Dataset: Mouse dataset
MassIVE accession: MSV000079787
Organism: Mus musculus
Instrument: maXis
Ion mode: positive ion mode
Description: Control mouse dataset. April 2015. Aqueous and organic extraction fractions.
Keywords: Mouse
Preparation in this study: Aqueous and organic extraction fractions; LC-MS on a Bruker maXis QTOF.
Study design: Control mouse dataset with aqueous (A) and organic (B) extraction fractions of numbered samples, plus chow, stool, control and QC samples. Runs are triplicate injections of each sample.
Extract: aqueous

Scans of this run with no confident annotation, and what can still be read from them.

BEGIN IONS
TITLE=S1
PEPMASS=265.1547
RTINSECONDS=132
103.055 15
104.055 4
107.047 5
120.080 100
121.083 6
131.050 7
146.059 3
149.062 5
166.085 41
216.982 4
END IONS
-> [M+H]+ of C14H20N2O3; a weak lead is 2-(5-aminopentanoylamino)-3-phenylpropanoic acid, NCCCCC(=O)NC(Cc1ccccc1)C(=O)O or something close to it. Class: Carboxylic acids and derivatives.
Ranked candidates for C14H20N2O3 [M+H]+: 0.23 2-(5-aminopentanoylamino)-3-phenylpropanoic acid, NCCCCC(=O)NC(Cc1ccccc1)C(=O)O; 0.11 2-(4-aminopentanoylamino)-3-phenylpropanoic acid, CC(N)CCC(=O)NC(Cc1ccccc1)C(=O)O; 0.04 2-[(4-amino-2-methylbutanoyl)amino]-3-phenylpropanoic acid, CC(CCN)C(=O)NC(Cc1ccccc1)C(=O)O; 0.62 none of these
Annotated peaks: 103.055 C8H7+ (loss of C6H14N2O3); 120.080 C8H10N+ (loss of C6H11NO3); 131.050 C9H7O+ (loss of C5H14N2O2); 166.085 C9H12NO2+ (loss of C5H9NO)

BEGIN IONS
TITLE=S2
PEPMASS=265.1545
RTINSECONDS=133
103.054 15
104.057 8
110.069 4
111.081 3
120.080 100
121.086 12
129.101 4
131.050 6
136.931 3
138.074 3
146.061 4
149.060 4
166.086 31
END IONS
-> Ion C14H21N2O3+, likely [M+H]+ of C14H20N2O3; structure open.
Ranked candidates for C14H20N2O3 [M+H]+: 0.10 2-(5-aminopentanoylamino)-3-phenylpropanoic acid, NCCCCC(=O)NC(Cc1ccccc1)C(=O)O; 0.06 2-(3-aminopentanoylamino)-3-phenylpropanoic acid, CCC(N)CC(=O)NC(Cc1ccccc1)C(=O)O; 0.84 none of these
Annotated peaks: 103.054 C8H7+ (loss of C6H14N2O3); 120.080 C8H10N+ (loss of C6H11NO3); 129.101 C6H13N2O+ (loss of C8H8O2); 146.061 C9H8NO+ (loss of C5H13NO2); 149.060 C9H9O2+ (loss of C5H12N2O); 166.086 C9H12NO2+ (loss of C5H9NO)

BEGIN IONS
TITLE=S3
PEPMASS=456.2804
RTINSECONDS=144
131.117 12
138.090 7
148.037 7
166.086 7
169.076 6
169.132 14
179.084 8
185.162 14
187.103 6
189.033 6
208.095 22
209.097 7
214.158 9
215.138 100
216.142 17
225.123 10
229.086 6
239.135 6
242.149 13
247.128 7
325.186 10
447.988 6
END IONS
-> Tentative composition C21H38N5O6+.
Ranked candidates for C21H37N5O6 [M+H]+: 0.37 Gln-Leu-Val-Pro, CC(C)CC(NC(=O)C(N)CCC(N)=O)C(=O)NC(C(=O)N1CCCC1C(=O)O)C(C)C; 0.63 none of these
Annotated peaks: 131.117 C6H15N2O+; 138.090 C8H12NO+; 166.086 C9H12NO2+; 169.076 C11H9N2+; 169.132 C9H17N2O+; 179.084 C14H11+; 214.158 C15H20N+; 215.138 C10H19N2O3+; 225.123 C11H17N2O3+; 229.086 C14H13O3+; 239.135 C7H19N4O5+; 242.149 C11H20N3O3+; 247.128 C10H19N2O5+; 325.186 C15H25N4O4+ (loss of C6H13NO2)

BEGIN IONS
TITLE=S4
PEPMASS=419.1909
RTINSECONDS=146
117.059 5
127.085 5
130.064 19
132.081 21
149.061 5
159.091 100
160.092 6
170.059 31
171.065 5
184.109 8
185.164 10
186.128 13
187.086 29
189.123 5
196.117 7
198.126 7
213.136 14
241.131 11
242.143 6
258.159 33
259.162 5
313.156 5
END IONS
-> [M+H]+ of C20H26N4O6; a weak lead is CC(C)C(NC(=O)C(N)Cc1c[nH]c2ccccc12)C(=O)NC(CC(=O)O)C(=O)O or something close to it.
Ranked candidates for C20H26N4O6 [M+H]+: 0.62 CC(C)C(NC(=O)C(N)Cc1c[nH]c2ccccc12)C(=O)NC(CC(=O)O)C(=O)O; 0.38 none of these
Annotated peaks: 127.085 C6H11N2O+; 130.064 C9H8N+; 132.081 C9H10N+; 149.061 C9H9O2+; 159.091 C10H11N2+; 170.059 C11H8NO+; 185.164 C10H21N2O+; 186.128 C13H16N+; 187.086 C11H11N2O+; 189.123 C8H17N2O3+; 196.117 C7H18NO5+; 198.126 C14H16N+; 213.136 C14H17N2+; 241.131 C15H17N2O+ (loss of C5H10N2O5); 258.159 C15H20N3O+ (loss of C5H7NO5); 313.156 C18H21N2O3+ (loss of C2H6N2O3)

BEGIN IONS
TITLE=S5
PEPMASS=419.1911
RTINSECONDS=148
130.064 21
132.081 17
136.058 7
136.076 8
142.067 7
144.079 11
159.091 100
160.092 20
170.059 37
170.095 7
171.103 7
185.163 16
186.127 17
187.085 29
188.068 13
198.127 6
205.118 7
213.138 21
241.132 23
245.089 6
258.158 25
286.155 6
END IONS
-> [M+H]+ of C20H26N4O6; a weak lead is CC(C)C(NC(=O)C(N)Cc1c[nH]c2ccccc12)C(=O)NC(CC(=O)O)C(=O)O or something close to it.
Ranked candidates for C20H26N4O6 [M+H]+: 0.62 CC(C)C(NC(=O)C(N)Cc1c[nH]c2ccccc12)C(=O)NC(CC(=O)O)C(=O)O; 0.38 none of these
Annotated peaks: 130.064 C9H8N+; 132.081 C9H10N+; 136.076 C8H10NO+; 144.079 C10H10N+; 159.091 C10H11N2+; 170.059 C11H8NO+; 170.095 C12H12N+; 185.163 C10H21N2O+; 186.127 C13H16N+; 187.085 C11H11N2O+; 198.127 C14H16N+; 205.118 C8H17N2O4+; 213.138 C14H17N2+; 241.132 C15H17N2O+ (loss of C5H10N2O5); 258.158 C15H20N3O+ (loss of C5H7NO5); 286.155 C16H20N3O2+ (loss of C4H7NO4)

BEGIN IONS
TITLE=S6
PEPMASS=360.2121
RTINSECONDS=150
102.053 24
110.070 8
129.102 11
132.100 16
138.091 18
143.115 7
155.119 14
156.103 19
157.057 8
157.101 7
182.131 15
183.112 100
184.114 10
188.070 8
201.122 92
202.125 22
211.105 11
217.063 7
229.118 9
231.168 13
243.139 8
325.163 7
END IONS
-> [M+H]+ of C16H29N3O6; a weak lead is Glu-Val-Leu, CC(C)CC(NC(=O)C(NC(=O)C(N)CCC(=O)O)C(C)C)C(=O)O or something close to it.
Ranked candidates for C16H29N3O6 [M+H]+: 0.32 Glu-Val-Leu, CC(C)CC(NC(=O)C(NC(=O)C(N)CCC(=O)O)C(C)C)C(=O)O; 0.11 Glu-Val-Ile, CCC(C)C(NC(=O)C(NC(=O)C(N)CCC(=O)O)C(C)C)C(=O)O; 0.57 none of these
Annotated peaks: 110.070 C5H8N3+; 129.102 C6H13N2O+; 138.091 C8H12NO+; 155.119 C8H15N2O+; 156.103 C8H14NO2+; 157.101 C12H13+; 183.112 C9H15N2O2+ (loss of C7H15NO4); 188.070 C11H10NO2+ (loss of C5H20N2O4); 201.122 C9H17N2O3+ (loss of C7H13NO3); 211.105 C10H15N2O3+ (loss of C6H15NO3); 229.118 C10H17N2O4+ (loss of C6H13NO2); 231.168 C11H23N2O3+ (loss of C5H7NO3)

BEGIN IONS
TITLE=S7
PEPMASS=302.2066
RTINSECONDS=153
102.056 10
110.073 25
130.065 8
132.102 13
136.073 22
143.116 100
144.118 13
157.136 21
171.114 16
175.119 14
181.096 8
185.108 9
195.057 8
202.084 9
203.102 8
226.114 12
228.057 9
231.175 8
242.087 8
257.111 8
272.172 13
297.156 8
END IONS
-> Ion C14H28N3O4+, likely [M+H]+ of C14H27N3O4; structure open.
Ranked candidates for C14H27N3O4 [M+H]+: 0.15 Val-Ala-Ile, CCC(C)C(NC(=O)C(C)NC(=O)C(N)C(C)C)C(=O)O; 0.13 Gly-Ile-Ile, CCC(C)C(NC(=O)C(NC(=O)CN)C(C)CC)C(=O)O; 0.09 Gly-Leu-Ile, CCC(C)C(NC(=O)C(CC(C)C)NC(=O)CN)C(=O)O; 0.07 Ala-Val-Leu, CC(C)CC(NC(=O)C(NC(=O)C(C)N)C(C)C)C(=O)O; 0.06 Gly-Ile-Leu, CCC(C)C(NC(=O)CN)C(=O)NC(CC(C)C)C(=O)O; 0.50 none of these
Annotated peaks: 130.065 C9H8N+ (loss of C5H20N2O4); 132.102 C6H14NO2+ (loss of C8H14N2O2); 143.116 C7H15N2O+ (loss of C7H13NO3); 185.108 C12H13N2+ (loss of C2H15NO4); 203.102 C8H15N2O4+ (loss of C6H13N)

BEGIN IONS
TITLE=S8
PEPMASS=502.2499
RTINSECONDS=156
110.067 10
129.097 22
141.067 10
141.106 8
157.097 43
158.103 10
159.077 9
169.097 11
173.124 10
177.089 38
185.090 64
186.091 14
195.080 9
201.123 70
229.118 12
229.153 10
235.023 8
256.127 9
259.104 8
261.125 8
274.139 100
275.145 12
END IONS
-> Tentative composition C21H36N5O9+.
Ranked candidates for C21H35N5O9 [M+H]+: 0.12 CC(NC(=O)C(C)NC(=O)C1CC(O)CN1C(=O)C(CCC(=O)O)NC(=O)C(N)C(C)C)C(=O)O (in silico); 0.88 none of these
Annotated peaks: 157.097 C7H13N2O2+; 159.077 C6H11N2O3+; 169.097 C8H13N2O2+; 195.080 C14H11O+; 201.123 C9H17N2O3+; 229.118 C10H17N2O4+; 229.153 C11H21N2O3+; 256.127 C11H18N3O4+; 274.139 C11H20N3O5+

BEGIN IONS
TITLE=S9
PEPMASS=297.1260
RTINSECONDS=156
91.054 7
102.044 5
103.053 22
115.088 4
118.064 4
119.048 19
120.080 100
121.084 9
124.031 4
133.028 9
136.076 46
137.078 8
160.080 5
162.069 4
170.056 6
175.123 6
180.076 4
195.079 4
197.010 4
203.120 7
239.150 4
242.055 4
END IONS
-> Ion C14H21N2O3S+, likely [M+H]+ of C14H20N2O3S; structure open.
Annotated peaks: 91.054 C7H7+; 103.053 C8H7+ (loss of C6H14N2O3S); 118.064 C8H8N+ (loss of C6H13NO3S); 119.048 C8H7O+ (loss of C6H14N2O2S); 120.080 C8H10N+ (loss of C6H11NO3S); 133.028 C8H5O2+ (loss of C6H16N2OS); 136.076 C8H10NO+ (loss of C6H11NO2S); 160.080 C7H14NOS+ (loss of C7H7NO2); 175.123 C11H15N2+ (loss of C3H6O3S)

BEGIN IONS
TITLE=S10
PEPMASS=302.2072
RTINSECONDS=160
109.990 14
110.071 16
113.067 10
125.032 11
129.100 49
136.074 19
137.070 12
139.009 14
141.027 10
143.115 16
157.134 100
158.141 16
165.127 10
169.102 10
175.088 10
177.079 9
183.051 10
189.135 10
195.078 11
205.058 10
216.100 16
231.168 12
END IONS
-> Ion C14H28N3O4+, likely [M+H]+ of C14H27N3O4; structure open. A better scan would help confirm this.
Ranked candidates for C14H27N3O4 [M+H]+: 0.11 Ala-Ile-Val, CCC(C)C(NC(=O)C(C)N)C(=O)NC(C(=O)O)C(C)C; 0.10 Ala-Leu-Val, CC(C)CC(NC(=O)C(C)N)C(=O)NC(C(=O)O)C(C)C; 0.06 Leu-Ala-Val, CC(C)CC(N)C(=O)NC(C)C(=O)NC(C(=O)O)C(C)C; 0.73 none of these
Annotated peaks: 110.071 C5H8N3+ (loss of C9H20O4); 129.100 C6H13N2O+ (loss of C8H15NO3); 136.074 C8H10NO+ (loss of C6H18N2O3); 137.070 C7H9N2O+ (loss of C7H19NO3); 157.134 C8H17N2O+ (loss of C6H11NO3); 165.127 C11H17O+ (loss of C3H11N3O3); 169.102 C13H13+ (loss of CH15N3O4); 231.168 C11H23N2O3+ (loss of C3H5NO)

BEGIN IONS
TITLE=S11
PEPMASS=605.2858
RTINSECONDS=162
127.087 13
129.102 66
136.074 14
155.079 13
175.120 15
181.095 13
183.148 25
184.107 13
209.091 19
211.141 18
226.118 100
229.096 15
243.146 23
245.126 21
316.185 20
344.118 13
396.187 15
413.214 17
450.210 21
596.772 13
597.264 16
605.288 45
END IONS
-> Low-mass fragments fit 127.087 C6H11N2O+. Formula: undetermined. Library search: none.

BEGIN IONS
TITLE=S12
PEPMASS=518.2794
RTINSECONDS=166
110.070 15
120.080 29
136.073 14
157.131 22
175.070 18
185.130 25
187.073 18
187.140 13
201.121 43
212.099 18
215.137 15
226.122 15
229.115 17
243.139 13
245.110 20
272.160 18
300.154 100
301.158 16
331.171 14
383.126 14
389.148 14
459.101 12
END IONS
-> Formula: undetermined. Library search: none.

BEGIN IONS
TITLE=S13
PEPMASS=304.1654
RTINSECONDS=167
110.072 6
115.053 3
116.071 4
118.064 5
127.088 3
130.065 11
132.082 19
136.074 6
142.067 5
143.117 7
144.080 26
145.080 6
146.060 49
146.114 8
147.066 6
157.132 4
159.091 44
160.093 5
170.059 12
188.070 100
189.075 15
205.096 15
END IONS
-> [M+H]+ of C16H21N3O3; a weak lead is Val-trp, CC(C)C(N)C(=O)NC(Cc1c[nH]c2ccccc12)C(=O)O or something close to it. Class: Carboxylic acids and derivatives.
Ranked candidates for C16H21N3O3 [M+H]+: 0.61 Val-trp, CC(C)C(N)C(=O)NC(Cc1c[nH]c2ccccc12)C(=O)O; 0.07 2-(2-aminopentanoylamino)-3-(1H-indol-3-yl)propanoic acid, CCCC(N)C(=O)NC(Cc1c[nH]c2ccccc12)C(=O)O; 0.04 tryptophylvaline, CC(C)C(NC(=O)C(N)Cc1c[nH]c2ccccc12)C(=O)O; 0.28 none of these
Annotated peaks: 110.072 C5H8N3+ (loss of C11H14O3); 116.071 C5H10NO2+ (loss of C11H12N2O); 118.064 C8H8N+ (loss of C8H14N2O3); 130.065 C9H8N+ (loss of C7H14N2O3); 132.082 C9H10N+ (loss of C7H12N2O3); 136.074 C8H10NO+ (loss of C8H12N2O2); 143.117 C7H15N2O+ (loss of C9H7NO2); 144.080 C10H10N+ (loss of C6H12N2O3); 146.060 C9H8NO+ (loss of C7H14N2O2); 159.091 C10H11N2+ (loss of C6H11NO3); 170.059 C11H8NO+ (loss of C5H14N2O2); 188.070 C11H10NO2+ (loss of C5H12N2O); 205.096 C11H13N2O2+ (loss of C5H9NO)

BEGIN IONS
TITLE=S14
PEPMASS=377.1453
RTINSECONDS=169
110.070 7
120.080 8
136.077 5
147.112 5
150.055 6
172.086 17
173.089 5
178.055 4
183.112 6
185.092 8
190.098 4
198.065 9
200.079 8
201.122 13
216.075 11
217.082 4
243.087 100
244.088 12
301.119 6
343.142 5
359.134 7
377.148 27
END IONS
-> Tentatively Riboflavin, Cc1cc2nc3c(=O)[nH]c(=O)nc-3n(CC(O)C(O)C(O)CO)c2cc1C (C17H20N4O6, [M+H]+). Class: Pteridines and derivatives. A better scan would help confirm this.
Ranked candidates for C17H20N4O6 [M+H]+: 0.62 Riboflavin, Cc1cc2nc3c(=O)[nH]c(=O)nc-3n(CC(O)C(O)C(O)CO)c2cc1C; 0.07 Cc1cc2nc(-c3nnco3)c(=O)n(CC(O)C(O)C(O)CO)c2cc1C; 0.05 Cc1cc2nc3[nH]c(=O)n(CC(O)C(O)C(O)CO)c(=O)c3nc2cc1C; 0.05 Cc1cccc2c1nc1c(=O)n(C)c(=O)nc-1n2CC(O)C(O)C(O)CO; 0.21 none of these
Annotated peaks: 110.070 C5H8N3+; 120.080 C8H10N+; 147.112 C6H15N2O2+; 150.055 C8H8NO2+; 172.086 C10H10N3+; 183.112 C9H15N2O2+ (loss of C8H6N2O4); 185.092 C8H13N2O3+ (loss of C9H8N2O3); 190.098 C10H12N3O+ (loss of C7H9NO5); 198.065 C11H8N3O+ (loss of C6H13NO5); 200.079 C11H10N3O+ (loss of C6H11NO5); 201.122 C9H17N2O3+ (loss of C8H4N2O3); 216.075 C11H10N3O2+ (loss of C6H11NO4); 217.082 C8H13N2O5+ (loss of C9H8N2O); 301.119 C16H17N2O4+ (loss of CH4N2O2); 359.134 C17H19N4O5+ (loss of H2O); 377.148 C17H21N4O6+ precursor

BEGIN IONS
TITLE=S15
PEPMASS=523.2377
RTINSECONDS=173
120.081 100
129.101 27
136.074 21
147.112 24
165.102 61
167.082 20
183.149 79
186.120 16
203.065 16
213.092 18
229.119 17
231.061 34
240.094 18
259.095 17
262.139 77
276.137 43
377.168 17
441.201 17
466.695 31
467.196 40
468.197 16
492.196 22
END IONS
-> Mass differences fit CH5N to 492.196. Low-mass fragments fit 120.081 C8H10N+. Commonly read as 120.081 (phenylalanine immonium), though other structures fit. Formula: undetermined. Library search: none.
